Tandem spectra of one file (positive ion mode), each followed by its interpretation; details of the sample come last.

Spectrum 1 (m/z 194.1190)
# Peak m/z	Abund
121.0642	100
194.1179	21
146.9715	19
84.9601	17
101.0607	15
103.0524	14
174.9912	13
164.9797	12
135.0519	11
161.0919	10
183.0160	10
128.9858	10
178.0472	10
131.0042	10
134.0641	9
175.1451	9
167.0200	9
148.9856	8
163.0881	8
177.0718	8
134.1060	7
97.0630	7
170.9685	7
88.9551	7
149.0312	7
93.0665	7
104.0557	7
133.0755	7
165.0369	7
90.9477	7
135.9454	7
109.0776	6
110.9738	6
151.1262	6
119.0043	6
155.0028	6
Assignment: Composition C11H16NO2+; not identified further. This scan alone may not settle the call. Retention time: 0.8 min.

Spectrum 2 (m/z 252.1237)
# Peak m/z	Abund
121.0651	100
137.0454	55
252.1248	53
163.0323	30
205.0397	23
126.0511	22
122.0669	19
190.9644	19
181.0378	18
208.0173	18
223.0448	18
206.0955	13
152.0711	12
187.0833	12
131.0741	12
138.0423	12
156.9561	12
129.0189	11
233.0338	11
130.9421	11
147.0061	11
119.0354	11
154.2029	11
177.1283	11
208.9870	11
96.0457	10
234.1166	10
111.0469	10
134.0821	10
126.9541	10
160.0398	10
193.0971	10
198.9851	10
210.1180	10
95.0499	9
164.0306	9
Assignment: Likely formula C13H17NO4 ([M+H]+, ion C13H18NO4+). Retention time: 0.8 min.

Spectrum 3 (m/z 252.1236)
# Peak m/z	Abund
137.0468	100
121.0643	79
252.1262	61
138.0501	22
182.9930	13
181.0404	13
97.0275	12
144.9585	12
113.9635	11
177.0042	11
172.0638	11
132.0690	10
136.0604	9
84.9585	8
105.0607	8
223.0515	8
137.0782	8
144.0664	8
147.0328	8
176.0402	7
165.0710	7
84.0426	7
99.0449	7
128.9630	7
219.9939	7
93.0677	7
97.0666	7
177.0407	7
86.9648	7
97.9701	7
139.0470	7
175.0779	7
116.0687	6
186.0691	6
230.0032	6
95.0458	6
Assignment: Fragments with one fitting formula: 144.0664 C6H10NO3+, 99.0449 C5H7O2+. Ranked ion formulas (unconfirmed): C13H18NO4+ 0.48. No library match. Retention time: 0.8 min.

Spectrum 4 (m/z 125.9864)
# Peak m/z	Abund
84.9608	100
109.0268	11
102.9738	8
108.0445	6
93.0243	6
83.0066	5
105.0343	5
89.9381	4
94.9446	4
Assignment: Probably not a sample metabolite as such: calcium adduct ion, CaC3H4NO2+. Confidence 0.65. Retention time: 0.8 min.

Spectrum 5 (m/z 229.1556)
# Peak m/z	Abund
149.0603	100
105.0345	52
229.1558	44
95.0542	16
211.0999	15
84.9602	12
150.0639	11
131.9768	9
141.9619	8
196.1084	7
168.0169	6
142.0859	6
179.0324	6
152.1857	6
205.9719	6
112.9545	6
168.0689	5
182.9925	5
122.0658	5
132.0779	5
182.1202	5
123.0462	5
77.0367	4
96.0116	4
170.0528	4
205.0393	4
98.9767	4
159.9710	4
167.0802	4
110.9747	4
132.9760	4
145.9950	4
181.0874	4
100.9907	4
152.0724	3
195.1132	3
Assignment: Tentative composition C11H21N2O3+. This ion alone may not settle the call. Much of the strong signal is not assigned to this ion. Retention time: 0.8 min.

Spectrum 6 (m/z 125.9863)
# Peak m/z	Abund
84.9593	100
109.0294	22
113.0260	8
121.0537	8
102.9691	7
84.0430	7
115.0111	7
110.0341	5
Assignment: Reads as inorganic or metal-containing ion. Confidence 0.80. Retention time: 0.9 min.

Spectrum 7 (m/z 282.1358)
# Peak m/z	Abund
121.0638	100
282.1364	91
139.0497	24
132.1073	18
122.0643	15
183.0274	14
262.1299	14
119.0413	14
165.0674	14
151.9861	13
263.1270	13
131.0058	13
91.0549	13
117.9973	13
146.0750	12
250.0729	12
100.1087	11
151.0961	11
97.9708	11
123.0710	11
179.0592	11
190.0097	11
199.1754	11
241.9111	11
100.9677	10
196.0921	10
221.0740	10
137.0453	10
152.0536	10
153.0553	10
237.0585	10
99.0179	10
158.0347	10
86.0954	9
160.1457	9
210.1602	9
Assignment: Tentative composition C14H20NO5+. This scan alone may not settle the call. Retention time: 0.8 min.

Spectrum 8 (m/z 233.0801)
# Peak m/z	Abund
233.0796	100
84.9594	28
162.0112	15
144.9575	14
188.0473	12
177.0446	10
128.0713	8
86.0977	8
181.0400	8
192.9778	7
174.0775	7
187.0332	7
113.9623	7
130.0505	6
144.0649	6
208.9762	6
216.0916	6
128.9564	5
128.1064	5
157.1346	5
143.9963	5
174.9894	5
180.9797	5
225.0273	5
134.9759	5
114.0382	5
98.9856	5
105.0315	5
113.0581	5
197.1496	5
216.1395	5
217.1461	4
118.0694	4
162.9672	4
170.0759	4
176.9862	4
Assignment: Fragments with one fitting formula: 128.0713 C6H10NO2+. No formula scored well. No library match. Retention time: 0.8 min.

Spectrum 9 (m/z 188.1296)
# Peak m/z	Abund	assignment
142.1238	100	C8H16NO+
188.1283	22	C9H18NO3+ precursor
86.0618	16
84.9610	14
100.0764	10	C5H10NO+
151.0455	9
143.1276	9
146.0822	8	C6H12NO3+
129.0514	8
125.9857	8
128.1059	8
86.0995	7
136.9935	6
115.0738	6
109.0348	6
150.9758	6
96.0865	6
114.1017	6
127.1300	6
146.9774	6
169.0457	5
172.0625	5
114.9347	5
146.0426	5
157.0343	5
141.9619	5
128.0209	5
85.9642	5
118.9675	5
128.0734	5
75.9526	5
129.0913	5	C7H13O2+
159.9394	5
162.0018	5
82.0643	4
147.0388	4
Assignment: Likely formula C9H17NO3 ([M+H]+, ion C9H18NO3+). Likely class: Carboxylic acids and derivatives. Confidence 0.85. Retention time: 0.8 min.

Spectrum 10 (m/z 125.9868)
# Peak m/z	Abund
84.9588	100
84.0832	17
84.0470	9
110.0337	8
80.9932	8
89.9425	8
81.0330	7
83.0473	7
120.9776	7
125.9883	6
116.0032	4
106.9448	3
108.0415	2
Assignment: Reads as inorganic or metal-containing ion. Confidence 0.80. Retention time: 0.8 min.

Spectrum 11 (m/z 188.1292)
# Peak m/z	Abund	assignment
142.1233	100	C8H16NO+
188.1291	25	C9H18NO3+ precursor
84.9594	18
143.1274	10
86.0989	9
86.0616	8
97.9694	7
128.0711	7	C6H10NO2+
159.9684	7
85.0886	6
135.9462	5
141.9594	4
127.1238	4
167.0428	3
125.9859	3
164.0792	3
128.9408	3
166.9594	3
116.9539	3
82.0626	3
169.0850	3
117.0142	3
146.9565	3
126.0547	3
99.0862	3
143.9913	3
179.0019	3
144.9800	2
144.1038	2
146.9986	2
164.9749	2
145.0332	2
138.0855	2
171.1312	2
111.1142	2
116.0622	2
Assignment: Likely formula C9H17NO3 ([M+H]+, ion C9H18NO3+). Likely class: Carboxylic acids and derivatives. Confidence 0.83. Retention time: 0.8 min.

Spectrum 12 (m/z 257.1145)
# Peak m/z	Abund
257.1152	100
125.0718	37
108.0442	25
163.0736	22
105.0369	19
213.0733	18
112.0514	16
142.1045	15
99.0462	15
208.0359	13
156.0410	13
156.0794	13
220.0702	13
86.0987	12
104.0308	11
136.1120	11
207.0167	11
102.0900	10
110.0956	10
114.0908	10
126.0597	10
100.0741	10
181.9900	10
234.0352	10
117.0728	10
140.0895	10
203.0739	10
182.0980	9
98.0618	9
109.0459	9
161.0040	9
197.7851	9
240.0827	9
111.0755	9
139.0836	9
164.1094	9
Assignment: Tentative composition C11H17N2O5+. This scan alone may not settle the call. Retention time: 0.8 min.

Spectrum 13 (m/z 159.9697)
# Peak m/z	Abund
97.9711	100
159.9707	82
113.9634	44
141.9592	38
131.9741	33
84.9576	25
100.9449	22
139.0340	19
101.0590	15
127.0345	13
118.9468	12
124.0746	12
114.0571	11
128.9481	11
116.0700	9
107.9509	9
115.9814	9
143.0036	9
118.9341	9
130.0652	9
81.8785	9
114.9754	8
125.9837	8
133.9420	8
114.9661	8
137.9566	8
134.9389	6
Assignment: Reads as inorganic or metal-containing ion. Confidence 0.65. Retention time: 0.8 min.

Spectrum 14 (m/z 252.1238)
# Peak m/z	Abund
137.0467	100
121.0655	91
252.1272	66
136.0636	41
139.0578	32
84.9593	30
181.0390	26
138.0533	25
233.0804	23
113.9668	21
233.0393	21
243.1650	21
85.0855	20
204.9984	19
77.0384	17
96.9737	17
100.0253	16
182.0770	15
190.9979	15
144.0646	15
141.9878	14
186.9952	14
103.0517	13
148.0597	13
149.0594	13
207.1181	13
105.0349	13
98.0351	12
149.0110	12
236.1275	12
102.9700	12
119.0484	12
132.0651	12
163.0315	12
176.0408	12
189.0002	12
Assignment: Fragments with one fitting formula: 132.0651 C5H10NO3+, 121.0655 C8H9O+, 77.0384 C6H5+. No formula scored well. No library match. Retention time: 0.9 min.

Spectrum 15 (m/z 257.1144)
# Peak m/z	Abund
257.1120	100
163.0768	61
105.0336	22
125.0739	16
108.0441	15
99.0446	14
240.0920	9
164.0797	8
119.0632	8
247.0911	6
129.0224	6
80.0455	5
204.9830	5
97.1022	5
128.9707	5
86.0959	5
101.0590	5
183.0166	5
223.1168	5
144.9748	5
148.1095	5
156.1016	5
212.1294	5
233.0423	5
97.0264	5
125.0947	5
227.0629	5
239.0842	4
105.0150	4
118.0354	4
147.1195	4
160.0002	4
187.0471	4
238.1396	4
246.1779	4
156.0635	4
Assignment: Fragments with one fitting formula: 99.0446 C5H7O2+, 97.1022 C7H13+, 86.0959 C5H12N+. Ranked ion formulas (unconfirmed): C11H17N2O5+ 0.25. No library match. Retention time: 0.9 min.

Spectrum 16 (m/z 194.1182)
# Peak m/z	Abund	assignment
121.0648	100	C8H9O+
143.0726	12	C10H9N+•
98.9770	11
93.0692	10	C7H9+
166.9880	10
88.9546	8
183.0200	8
84.0812	8	C5H10N+
165.0073	7
121.1270	6
118.0298	6
142.0881	6
110.9822	6
91.0460	6
161.0687	6
91.9566	6
129.1050	6
161.0862	6
134.9737	5
175.0170	5
160.0295	5
129.0594	5
140.0756	5
90.0511	5
112.9895	5
156.9712	5
162.9914	5
100.9918	5
167.0759	5
125.0741	5
146.9954	5
82.0645	4	C5H8N+
85.0299	4
83.0512	4
159.0980	4
122.0590	4
Assignment: Likely formula C11H15NO2 ([M+H]+, ion C11H16NO2+). Confidence 0.80. Retention time: 0.8 min.

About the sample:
Organism or sample type: Homo sapiens
MS platform: maXis
Study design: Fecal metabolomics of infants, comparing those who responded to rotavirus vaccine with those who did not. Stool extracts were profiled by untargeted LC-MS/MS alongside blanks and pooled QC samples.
Extract: 90% ethanol
Treatment: antibiotic use: <6 months
Cesarean delivery: No
Material: stool
Clinical group: rotavirus vaccine responder
Title: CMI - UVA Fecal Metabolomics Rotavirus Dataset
Keywords: CMI, GNPS, Fecal, Metabolomics
Repository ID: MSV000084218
